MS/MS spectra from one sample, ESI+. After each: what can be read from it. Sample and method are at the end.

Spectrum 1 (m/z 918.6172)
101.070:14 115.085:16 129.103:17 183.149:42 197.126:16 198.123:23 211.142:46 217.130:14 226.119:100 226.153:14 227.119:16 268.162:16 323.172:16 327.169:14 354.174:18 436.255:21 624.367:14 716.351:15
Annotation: Fragments with one fitting formula: 101.070 C4H9N2O+. Elutes at 299 s.

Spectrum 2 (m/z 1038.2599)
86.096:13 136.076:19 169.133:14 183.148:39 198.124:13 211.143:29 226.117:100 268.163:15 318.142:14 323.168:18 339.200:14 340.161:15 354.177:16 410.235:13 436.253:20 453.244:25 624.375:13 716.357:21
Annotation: Fragments with one fitting formula: 136.076 C8H10NO+, 86.096 C5H12N+. Often a marker: 136.076 (tyrosine immonium); isomers are possible. Elutes at 300 s.

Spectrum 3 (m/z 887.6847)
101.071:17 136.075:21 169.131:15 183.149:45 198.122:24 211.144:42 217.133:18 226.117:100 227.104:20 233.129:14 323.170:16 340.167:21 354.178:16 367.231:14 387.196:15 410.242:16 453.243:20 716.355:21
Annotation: Fragments with one fitting formula: 136.075 C8H10NO+, 101.071 C4H9N2O+. Often a marker: 136.075 (tyrosine immonium); isomers are possible. Elutes at 300 s.

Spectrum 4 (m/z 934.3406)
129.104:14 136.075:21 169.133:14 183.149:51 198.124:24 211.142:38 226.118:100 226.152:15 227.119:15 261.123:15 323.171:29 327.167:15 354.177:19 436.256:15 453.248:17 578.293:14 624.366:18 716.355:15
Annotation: No annotation. Elutes at 302 s.

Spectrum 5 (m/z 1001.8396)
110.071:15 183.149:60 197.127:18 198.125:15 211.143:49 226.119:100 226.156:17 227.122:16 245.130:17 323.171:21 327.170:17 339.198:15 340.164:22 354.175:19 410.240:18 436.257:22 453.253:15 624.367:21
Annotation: Fragments with one fitting formula: 110.071 C5H8N3+. Often a marker: 110.071 (histidine immonium); isomers are possible. Elutes at 305 s.

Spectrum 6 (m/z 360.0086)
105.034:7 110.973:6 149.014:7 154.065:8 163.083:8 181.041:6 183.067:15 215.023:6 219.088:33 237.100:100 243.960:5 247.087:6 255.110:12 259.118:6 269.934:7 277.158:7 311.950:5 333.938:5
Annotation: No confident match or formula. Elutes at 308 s.

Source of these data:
Source: Homo sapiens
Mass spectrometer: maXis
Study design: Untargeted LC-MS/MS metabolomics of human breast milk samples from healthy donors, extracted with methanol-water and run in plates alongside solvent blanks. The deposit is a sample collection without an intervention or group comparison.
Clinical group: healthy
Extract: methanol-water (4:1)
Material: breast milk
Method: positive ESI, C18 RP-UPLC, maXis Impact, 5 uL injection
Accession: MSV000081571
